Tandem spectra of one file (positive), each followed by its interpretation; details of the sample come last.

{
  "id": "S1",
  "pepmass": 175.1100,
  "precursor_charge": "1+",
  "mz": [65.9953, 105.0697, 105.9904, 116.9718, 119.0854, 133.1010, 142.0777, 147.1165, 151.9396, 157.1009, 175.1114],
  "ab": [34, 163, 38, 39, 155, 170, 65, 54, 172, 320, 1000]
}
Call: C12H15O+; most likely C12H14O as [M+H]+. No structure assigned. (p = 0.87). Retention 566 s.
Peaks: m/z 175.1114 C12H15O+ precursor | m/z 157.1009 C12H13+ | m/z 147.1165 C11H15+ | m/z 142.0777 C11H10+• | m/z 133.1010 C10H13+ | m/z 119.0854 C9H11+ | m/z 105.0697 C8H9+

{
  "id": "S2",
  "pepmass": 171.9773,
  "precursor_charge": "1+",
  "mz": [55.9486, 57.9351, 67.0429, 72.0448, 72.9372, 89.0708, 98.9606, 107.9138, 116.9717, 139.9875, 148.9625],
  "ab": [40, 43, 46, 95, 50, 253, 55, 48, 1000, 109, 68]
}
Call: No formula scored well. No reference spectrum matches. Retention 578 s.

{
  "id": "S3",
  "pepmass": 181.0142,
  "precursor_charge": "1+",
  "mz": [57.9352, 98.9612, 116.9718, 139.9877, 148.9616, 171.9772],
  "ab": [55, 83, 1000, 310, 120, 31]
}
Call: Reads as inorganic or metal-containing ion. (p = 0.80). Retention 685 s.

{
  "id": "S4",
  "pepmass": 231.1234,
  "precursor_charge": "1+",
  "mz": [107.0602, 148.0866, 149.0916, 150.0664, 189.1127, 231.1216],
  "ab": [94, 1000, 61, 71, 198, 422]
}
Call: Tentative composition C12H15N4O+. (p = 0.68). Retention 703 s.
Peaks: m/z 231.1216 C12H15N4O+ precursor | m/z 189.1127 C10H13N4+ | m/z 150.0664 C7H8N3O+ | m/z 148.0866 C8H10N3+ | m/z 107.0602 C6H7N2+

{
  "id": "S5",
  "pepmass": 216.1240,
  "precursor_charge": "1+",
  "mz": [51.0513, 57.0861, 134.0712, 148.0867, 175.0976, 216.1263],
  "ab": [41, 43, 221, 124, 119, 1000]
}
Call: Ranked ion formulas (unconfirmed): C11H14N5+ (74% of fragment height). If C11H14N5+: main product ions: 175.0976 C9H11N4+, 148.0867 C8H10N3+, 134.0712 C7H8N3+. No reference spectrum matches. Retention 703 s.

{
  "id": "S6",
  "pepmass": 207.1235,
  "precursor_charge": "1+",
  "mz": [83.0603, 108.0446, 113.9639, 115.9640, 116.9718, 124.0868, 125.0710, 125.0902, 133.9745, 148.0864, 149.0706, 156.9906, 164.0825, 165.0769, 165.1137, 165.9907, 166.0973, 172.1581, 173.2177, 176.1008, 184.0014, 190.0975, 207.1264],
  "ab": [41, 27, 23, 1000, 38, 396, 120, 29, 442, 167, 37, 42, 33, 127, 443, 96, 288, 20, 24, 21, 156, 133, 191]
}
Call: The ion is C10H15N4O+. (p = 0.95). Retention 703 s.
Peaks: m/z 190.0975 C10H12N3O+ | m/z 166.0973 C8H12N3O+ | m/z 165.1137 C8H13N4+ | m/z 165.0769 C7H9N4O+ | m/z 148.0864 C8H10N3+ | m/z 125.0710 C6H9N2O+ | m/z 124.0868 C6H10N3+ | m/z 83.0603 C4H7N2+

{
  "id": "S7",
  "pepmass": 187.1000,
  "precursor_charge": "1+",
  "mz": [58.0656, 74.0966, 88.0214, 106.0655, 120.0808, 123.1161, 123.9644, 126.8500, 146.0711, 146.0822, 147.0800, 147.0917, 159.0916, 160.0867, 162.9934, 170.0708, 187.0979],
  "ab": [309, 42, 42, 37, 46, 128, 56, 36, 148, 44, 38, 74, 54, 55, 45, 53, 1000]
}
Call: Fragments with one fitting formula: 120.0808 C8H10N+, 106.0655 C7H8N+, 74.0966 C4H12N+, 58.0656 C3H8N+. No formula scored well. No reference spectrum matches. Retention 707 s.

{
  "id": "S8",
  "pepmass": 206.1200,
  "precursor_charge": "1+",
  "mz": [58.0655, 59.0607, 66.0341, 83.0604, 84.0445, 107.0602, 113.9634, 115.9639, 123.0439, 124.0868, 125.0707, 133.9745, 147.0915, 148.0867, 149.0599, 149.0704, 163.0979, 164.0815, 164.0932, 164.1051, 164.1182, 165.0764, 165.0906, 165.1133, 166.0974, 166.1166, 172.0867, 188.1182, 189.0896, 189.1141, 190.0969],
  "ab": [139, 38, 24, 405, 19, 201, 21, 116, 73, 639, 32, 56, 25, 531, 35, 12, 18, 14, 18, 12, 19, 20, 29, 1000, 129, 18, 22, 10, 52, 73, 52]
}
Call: Fragments with one fitting formula: 58.0655 C3H8N+. No formula scored well. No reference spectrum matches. Retention 708 s.

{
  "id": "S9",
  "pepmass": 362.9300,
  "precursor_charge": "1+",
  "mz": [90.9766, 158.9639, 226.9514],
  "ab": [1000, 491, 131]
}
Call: Probably not a sample metabolite as such: salt cluster ion, C2H9O10SNa6+. (p = 0.97). Retention 708 s.

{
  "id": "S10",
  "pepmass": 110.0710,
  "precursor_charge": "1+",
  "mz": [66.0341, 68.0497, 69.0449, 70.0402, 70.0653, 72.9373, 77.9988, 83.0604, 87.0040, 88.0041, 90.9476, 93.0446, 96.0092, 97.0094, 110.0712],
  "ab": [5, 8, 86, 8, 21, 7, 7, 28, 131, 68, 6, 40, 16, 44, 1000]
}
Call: The ion is C5H8N3+. This scan alone may not settle the call. Retention 709 s.

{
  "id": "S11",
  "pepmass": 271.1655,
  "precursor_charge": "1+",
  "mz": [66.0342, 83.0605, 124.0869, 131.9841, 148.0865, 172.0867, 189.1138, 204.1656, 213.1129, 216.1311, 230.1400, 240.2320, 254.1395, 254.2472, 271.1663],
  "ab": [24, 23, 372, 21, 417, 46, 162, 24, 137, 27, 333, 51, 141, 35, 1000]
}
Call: Tentative composition C14H19N6+. (p = 0.58). Retention 709 s.
Peaks: m/z 271.1663 C14H19N6+ precursor | m/z 254.1395 C14H16N5+ | m/z 230.1400 C12H16N5+ | m/z 213.1129 C12H13N4+ | m/z 189.1138 C10H13N4+ | m/z 172.0867 C10H10N3+ | m/z 148.0865 C8H10N3+ | m/z 124.0869 C6H10N3+ | m/z 83.0605 C4H7N2+ | m/z 66.0342 C4H4N+

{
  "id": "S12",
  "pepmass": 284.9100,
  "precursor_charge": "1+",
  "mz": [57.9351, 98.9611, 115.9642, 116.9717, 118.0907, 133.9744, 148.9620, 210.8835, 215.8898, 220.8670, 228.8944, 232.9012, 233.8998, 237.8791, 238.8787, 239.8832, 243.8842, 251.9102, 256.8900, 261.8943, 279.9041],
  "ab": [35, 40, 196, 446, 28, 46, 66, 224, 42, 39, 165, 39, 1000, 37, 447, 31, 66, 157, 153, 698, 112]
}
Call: Reads as inorganic or metal-containing ion. (p = 0.80). Retention 712 s.

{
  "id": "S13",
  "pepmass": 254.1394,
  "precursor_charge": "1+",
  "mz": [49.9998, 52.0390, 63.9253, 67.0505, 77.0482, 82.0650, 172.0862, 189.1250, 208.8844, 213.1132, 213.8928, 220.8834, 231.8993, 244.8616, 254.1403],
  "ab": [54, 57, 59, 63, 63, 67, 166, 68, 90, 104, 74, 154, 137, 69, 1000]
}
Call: Tentative composition C14H16N5+. Another ion of the same compound would help confirm this. Retention 716 s.

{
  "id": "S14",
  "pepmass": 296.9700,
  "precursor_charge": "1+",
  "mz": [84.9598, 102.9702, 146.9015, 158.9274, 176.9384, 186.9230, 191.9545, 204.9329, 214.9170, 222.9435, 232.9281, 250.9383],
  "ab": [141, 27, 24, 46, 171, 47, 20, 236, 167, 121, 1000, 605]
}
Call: Reads as inorganic or metal-containing ion. (p = 0.80). Retention 719 s.

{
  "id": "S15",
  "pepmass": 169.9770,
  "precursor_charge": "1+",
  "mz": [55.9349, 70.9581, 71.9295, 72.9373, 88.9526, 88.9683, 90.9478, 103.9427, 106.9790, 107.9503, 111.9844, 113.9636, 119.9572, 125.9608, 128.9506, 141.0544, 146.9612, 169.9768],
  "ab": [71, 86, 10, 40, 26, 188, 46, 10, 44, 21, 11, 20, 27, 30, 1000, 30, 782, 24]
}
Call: Reads as inorganic or metal-containing ion. (p = 0.80). Retention 719 s.

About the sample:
Sample origin: Homo sapiens
MS platform: Q Exactive
Sample metadata: method: C18 reverse phase, positive mode, Q Exactive; time: visit 2; extract: ethanol-water (9:1); treatment: sleep restriction/sleep loss; material: stool
Data set: ONR Primary - Stool
